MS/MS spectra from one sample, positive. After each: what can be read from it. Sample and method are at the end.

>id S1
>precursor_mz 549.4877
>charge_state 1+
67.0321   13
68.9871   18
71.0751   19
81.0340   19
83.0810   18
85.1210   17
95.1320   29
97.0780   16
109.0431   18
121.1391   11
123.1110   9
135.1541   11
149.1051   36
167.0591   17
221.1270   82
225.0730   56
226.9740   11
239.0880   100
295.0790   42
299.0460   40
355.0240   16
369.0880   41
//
The ion is C35H65O4+. A better scan would help confirm this. Much of the strong signal is not assigned to this ion. tR 41.8 min.

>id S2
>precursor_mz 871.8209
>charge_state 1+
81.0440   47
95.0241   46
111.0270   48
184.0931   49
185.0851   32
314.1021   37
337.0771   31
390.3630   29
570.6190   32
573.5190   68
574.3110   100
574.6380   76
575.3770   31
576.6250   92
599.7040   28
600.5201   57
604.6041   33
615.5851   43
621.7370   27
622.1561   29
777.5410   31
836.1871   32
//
Not annotated. tR 41.8 min.

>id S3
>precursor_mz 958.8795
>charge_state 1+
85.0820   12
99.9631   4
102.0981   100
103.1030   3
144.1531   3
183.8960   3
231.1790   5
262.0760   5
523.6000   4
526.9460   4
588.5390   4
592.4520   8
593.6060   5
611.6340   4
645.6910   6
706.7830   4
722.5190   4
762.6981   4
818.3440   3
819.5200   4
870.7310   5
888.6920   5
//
Ion formula probably C61H116NO6+. Much of the strong signal is not assigned to this ion. tR 41.9 min.

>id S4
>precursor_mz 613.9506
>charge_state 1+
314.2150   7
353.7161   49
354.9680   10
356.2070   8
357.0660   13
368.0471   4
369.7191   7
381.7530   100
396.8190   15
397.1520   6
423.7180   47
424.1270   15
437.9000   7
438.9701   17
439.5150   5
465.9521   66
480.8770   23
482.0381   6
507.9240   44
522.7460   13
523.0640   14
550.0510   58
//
Likely inorganic or metal-containing ion. tR 41.9 min.

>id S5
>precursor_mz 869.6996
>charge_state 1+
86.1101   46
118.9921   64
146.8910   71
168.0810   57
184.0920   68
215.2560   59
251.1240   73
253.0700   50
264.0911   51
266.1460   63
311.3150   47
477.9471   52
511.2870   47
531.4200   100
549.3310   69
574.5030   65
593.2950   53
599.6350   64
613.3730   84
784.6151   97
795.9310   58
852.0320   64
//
Ion formula probably C53H98KO6+. Another ion of the same compound would help confirm this. tR 41.9 min.

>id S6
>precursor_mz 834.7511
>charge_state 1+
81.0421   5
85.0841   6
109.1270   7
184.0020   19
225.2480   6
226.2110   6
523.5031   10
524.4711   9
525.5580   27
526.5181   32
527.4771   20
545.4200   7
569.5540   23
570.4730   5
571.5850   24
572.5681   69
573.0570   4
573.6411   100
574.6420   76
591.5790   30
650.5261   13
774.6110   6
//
Ion formula probably C52H100NO6+. A better scan would help confirm this. tR 41.9 min.

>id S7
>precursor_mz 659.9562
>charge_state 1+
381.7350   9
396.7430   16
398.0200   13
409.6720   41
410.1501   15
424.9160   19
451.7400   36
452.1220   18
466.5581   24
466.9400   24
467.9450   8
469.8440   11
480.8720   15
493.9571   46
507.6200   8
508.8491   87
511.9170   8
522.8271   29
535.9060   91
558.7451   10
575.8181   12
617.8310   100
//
Likely inorganic or metal-containing ion. tR 41.9 min.

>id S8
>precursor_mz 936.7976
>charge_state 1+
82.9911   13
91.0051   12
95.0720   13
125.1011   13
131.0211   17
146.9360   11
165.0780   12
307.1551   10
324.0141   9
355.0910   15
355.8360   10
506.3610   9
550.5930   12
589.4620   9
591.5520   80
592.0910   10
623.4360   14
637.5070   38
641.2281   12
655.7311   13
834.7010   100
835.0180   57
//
Ion formula probably C60H106NO6+. A better scan would help confirm this. tR 41.9 min.

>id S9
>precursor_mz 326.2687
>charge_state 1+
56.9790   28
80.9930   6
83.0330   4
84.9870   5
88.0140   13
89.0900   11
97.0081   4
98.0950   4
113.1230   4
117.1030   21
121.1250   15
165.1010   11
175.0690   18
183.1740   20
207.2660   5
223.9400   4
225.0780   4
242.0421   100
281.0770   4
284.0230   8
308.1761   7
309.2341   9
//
Ion formula probably C19H36NO3+. Much of the strong signal is not assigned to this ion. tR 41.9 min.

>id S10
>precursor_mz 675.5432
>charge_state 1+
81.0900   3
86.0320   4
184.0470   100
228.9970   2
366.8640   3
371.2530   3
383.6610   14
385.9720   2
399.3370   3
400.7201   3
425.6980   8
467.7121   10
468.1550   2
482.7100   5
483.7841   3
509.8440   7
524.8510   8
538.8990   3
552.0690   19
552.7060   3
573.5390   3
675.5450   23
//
Ion formula probably C37H76N2O6P+. tR 41.9 min.

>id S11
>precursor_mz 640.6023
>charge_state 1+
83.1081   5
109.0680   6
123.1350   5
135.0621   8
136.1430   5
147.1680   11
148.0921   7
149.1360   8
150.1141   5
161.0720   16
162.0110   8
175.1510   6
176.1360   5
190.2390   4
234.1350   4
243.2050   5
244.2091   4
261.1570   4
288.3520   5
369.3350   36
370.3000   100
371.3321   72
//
The ion is C43H78NO2+. A better scan would help confirm this. Much of the strong signal is not assigned to this ion. tR 41.9 min.

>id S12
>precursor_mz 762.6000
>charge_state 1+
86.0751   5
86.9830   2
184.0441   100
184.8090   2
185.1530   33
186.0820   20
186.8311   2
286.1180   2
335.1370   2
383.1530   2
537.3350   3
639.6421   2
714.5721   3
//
Ion formula probably C42H85NO8P+. tR 41.9 min.

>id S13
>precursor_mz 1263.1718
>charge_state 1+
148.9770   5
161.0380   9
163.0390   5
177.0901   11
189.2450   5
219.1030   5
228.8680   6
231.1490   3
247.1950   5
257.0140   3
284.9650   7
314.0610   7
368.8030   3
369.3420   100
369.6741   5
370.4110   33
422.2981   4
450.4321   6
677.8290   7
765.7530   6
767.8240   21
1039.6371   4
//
The ion is C86H152NO4+. Another ion of the same compound would help confirm this. tR 41.9 min.

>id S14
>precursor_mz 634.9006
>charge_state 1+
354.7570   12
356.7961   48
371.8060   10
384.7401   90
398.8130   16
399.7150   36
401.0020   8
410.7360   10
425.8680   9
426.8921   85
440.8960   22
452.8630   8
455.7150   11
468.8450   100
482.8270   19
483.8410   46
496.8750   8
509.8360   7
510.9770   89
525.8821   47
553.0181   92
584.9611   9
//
Likely inorganic or metal-containing ion. tR 41.9 min.

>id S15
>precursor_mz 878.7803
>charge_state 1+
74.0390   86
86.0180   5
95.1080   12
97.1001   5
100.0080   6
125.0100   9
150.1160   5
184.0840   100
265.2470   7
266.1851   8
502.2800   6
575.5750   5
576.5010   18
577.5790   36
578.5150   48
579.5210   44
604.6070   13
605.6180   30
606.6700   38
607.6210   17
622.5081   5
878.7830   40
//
Ion formula probably C54H104NO7+. Another ion of the same compound would help confirm this. tR 41.9 min.

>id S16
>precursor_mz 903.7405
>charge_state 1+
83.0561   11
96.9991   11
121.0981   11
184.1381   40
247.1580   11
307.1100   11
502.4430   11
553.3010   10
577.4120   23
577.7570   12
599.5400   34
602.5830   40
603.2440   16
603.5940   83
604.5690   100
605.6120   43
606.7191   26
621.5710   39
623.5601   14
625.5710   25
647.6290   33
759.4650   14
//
Ion formula probably C57H100NaO6+. Another ion of the same compound would help confirm this. tR 41.9 min.

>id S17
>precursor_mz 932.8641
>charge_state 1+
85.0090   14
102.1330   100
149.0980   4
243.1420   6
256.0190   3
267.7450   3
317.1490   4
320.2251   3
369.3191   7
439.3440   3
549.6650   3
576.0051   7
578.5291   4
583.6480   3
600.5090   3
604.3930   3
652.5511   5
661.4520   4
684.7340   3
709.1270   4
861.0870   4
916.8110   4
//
Ion formula probably C59H114NO6+. Much of the strong signal is not assigned to this ion. tR 41.9 min.

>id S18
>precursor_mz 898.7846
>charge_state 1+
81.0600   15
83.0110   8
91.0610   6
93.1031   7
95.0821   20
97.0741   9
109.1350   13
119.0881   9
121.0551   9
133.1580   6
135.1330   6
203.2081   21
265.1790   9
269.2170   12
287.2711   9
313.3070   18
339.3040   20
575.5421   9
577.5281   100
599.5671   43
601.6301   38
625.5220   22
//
Ion formula probably C57H104NO6+. tR 41.9 min.

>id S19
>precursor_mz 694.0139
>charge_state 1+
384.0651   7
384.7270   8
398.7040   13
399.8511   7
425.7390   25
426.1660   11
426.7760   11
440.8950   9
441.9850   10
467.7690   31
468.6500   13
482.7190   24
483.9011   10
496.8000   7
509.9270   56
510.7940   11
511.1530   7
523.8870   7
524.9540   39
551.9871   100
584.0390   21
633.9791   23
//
Likely inorganic or metal-containing ion. tR 41.9 min.

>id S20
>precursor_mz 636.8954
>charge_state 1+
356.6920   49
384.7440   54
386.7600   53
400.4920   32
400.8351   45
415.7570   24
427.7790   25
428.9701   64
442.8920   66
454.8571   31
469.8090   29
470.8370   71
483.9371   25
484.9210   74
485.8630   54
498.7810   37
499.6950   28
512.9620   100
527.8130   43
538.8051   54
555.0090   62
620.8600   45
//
Likely inorganic or metal-containing ion. tR 41.9 min.

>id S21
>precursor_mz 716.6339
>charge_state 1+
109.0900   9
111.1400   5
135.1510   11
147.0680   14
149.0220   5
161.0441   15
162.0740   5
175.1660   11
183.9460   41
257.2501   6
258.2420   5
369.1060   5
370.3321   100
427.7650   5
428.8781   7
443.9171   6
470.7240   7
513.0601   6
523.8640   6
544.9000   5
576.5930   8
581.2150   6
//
The ion is C49H82NO2+. A better scan would help confirm this. Much of the strong signal is not assigned to this ion. tR 41.9 min.

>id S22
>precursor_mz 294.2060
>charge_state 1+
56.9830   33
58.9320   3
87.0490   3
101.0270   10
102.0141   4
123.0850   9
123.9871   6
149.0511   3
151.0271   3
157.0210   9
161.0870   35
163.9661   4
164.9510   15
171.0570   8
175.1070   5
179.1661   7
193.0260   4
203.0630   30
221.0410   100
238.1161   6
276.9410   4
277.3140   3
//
Ion formula probably C17H28NO3+. A better scan would help confirm this. Much of the strong signal is not assigned to this ion. tR 41.9 min.

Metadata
Source: Homo sapiens
Instrument: Orbitrap Eclipse
Method: MS/MS in quadrupole linear ion trap
Material: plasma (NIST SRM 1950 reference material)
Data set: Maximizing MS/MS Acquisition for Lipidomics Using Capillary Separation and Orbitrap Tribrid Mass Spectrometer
